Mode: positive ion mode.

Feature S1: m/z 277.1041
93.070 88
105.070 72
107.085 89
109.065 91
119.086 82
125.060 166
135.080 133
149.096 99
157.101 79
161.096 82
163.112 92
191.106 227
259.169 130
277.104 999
C13H18NaO5+; most likely C13H18O5 as [M+Na]+. No structure assigned. Estimated probability 0.87. RT = 164 s.
Assigned peaks: 93.070 C7H9+; 105.070 C8H9+; 107.085 C8H11+; 109.065 C7H9O+; 119.086 C9H11+; 125.060 C7H9O2+; 149.096 C10H13O+; 157.101 C12H13+; 161.096 C11H13O+; 163.112 C11H15O+; 191.106 C12H15O2+ loss of CH3NaO3; 277.104 precursor

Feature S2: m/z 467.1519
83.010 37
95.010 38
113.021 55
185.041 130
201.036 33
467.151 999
C20H28NaO11+; most likely C20H28O11 as [M+Na]+. No structure assigned. Estimated probability 0.77. RT = 164 s.
Assigned peaks: 83.010 C2H4NaO2+; 95.010 C3H4NaO2+; 113.021 C3H6NaO3+; 185.041 C6H10NaO5+; 467.151 precursor

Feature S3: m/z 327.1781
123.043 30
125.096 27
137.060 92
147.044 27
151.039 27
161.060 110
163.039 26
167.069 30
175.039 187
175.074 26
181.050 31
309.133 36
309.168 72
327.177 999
Precursor loses H2O to 309.168. By mass alone: 137.060 C8H9O2+. RT = 165 s

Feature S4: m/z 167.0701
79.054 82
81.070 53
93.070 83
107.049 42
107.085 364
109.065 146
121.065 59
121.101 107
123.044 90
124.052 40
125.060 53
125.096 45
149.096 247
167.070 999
C9H11O3+; most likely C9H10O3 as [M+H]+. No structure assigned. Estimated probability 0.83. RT = 165 s.
Assigned peaks: 79.054 C6H7+ loss of C3H4O3; 81.070 C6H9+ loss of C3H2O3; 93.070 C7H9+ loss of C2H2O3; 107.049 C7H7O+ loss of C2H4O2; 109.065 C7H9O+ loss of C2H2O2; 121.065 C8H9O+ loss of CH2O2; 123.044 C7H7O2+ loss of C2H4O; 124.052 C7H8O2+•; 125.060 C7H9O2+ loss of C2H2O; 167.070 precursor

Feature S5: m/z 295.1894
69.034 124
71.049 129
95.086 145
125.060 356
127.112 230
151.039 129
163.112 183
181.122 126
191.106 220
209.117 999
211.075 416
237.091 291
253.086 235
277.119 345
C17H27O4+; most likely C17H26O4 as [M+H]+. No structure assigned. Estimated probability 0.73. RT = 165 s.
Assigned peaks: 69.034 C4H5O+; 71.049 C4H7O+; 95.086 C7H11+; 125.060 C7H9O2+; 127.112 C8H15O+; 151.039 C8H7O3+; 163.112 C11H15O+; 181.122 C11H17O2+; 191.106 C12H15O2+; 209.117 C12H17O3+ loss of C5H10O

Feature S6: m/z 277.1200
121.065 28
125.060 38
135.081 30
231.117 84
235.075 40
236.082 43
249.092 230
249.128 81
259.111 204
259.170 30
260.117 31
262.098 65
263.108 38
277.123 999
By mass alone: 125.060 C7H9O2+, 121.065 C8H9O+. RT = 166 s

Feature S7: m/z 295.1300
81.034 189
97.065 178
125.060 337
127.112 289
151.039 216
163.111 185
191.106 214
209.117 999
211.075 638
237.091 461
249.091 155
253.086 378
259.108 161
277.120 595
Precursor loses H2O to 277.120, 2 H2O to 259.108. By mass alone: 163.111 C11H15O+, 127.112 C8H15O+, 125.060 C7H9O2+, 97.065 C6H9O+, 81.034 C5H5O+. Ranked ion formulas (unconfirmed): C17H20NaO3+ 0.22. RT = 166 s

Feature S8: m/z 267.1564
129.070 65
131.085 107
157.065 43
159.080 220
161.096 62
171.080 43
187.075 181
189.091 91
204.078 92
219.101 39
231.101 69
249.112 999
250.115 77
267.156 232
Not annotated. RT = 167 s

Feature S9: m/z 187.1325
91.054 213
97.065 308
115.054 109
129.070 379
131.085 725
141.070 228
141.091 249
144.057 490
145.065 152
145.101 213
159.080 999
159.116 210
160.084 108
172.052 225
The ion is C10H19O3+. This scan alone may not settle the call. RT = 167 s

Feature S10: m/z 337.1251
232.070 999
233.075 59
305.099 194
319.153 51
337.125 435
C15H22NaO7+; most likely C15H22O7 as [M+Na]+. No structure assigned. Estimated probability 0.87. RT = 167 s.
Assigned peaks: 232.070 C11H13NaO4+•; 305.099 C14H18NaO6+ loss of CH4O; 337.125 precursor
Possible structures for C15H22O7 [M+Na]+ (probability): 0.18 COc1cc(C=CCO)cc(OC)c1OC(CO)C(O)CO (in silico); 0.82 something else

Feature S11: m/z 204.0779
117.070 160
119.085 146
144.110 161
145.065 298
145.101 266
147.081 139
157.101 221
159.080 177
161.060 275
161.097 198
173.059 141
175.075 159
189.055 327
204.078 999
Ranked ion formulas (unconfirmed): C8H15NO3P+ 0.12. RT = 169 s

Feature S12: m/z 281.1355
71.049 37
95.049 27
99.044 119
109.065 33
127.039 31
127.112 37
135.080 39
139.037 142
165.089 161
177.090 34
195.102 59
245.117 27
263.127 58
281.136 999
C13H22NaO5+; most likely C13H22O5 as [M+Na]+. No structure assigned. Estimated probability 0.80. RT = 170 s.
Assigned peaks: 71.049 C4H7O+; 95.049 C6H7O+; 99.044 C5H7O2+; 109.065 C7H9O+; 127.039 C6H7O3+; 127.112 C8H15O+; 139.037 C5H8NaO3+; 165.089 C8H14NaO2+; 177.090 C11H13O2+; 195.102 C11H15O3+ loss of C2H7NaO2; 281.136 precursor

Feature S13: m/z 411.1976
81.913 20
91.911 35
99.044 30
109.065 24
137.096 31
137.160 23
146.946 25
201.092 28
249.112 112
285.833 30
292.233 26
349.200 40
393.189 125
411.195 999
Precursor loses H2O to 393.189. By mass alone: 137.096 C9H13O+, 99.044 C5H7O2+. RT = 170 s

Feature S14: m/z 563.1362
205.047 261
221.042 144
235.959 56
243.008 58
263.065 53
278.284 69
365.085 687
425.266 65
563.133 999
Unknown. RT = 171 s

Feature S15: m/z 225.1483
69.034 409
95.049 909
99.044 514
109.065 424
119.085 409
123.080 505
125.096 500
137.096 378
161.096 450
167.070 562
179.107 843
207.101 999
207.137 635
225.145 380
C13H21O3+; most likely C13H20O3 as [M+H]+. No structure assigned. Estimated probability 0.86. RT = 175 s.
Assigned peaks: 69.034 C4H5O+; 95.049 C6H7O+; 99.044 C5H7O2+; 109.065 C7H9O+; 119.085 C9H11+; 137.096 C9H13O+ loss of C4H8O2; 161.096 C11H13O+ loss of C2H8O2; 167.070 C9H11O3+ loss of C4H10; 179.107 C11H15O2+ loss of C2H6O; 207.137 C13H19O2+ loss of H2O

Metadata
Sample origin: Homo sapiens
Acquired on: Q Exactive
Study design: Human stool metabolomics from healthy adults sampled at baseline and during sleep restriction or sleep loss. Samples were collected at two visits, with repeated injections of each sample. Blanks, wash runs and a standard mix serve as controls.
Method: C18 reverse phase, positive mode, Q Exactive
Time: visit 1
Extract: ethanol-water (9:1)
Treatment: sleep restriction/sleep loss
Material: stool
Data set: ONR Primary - Stool
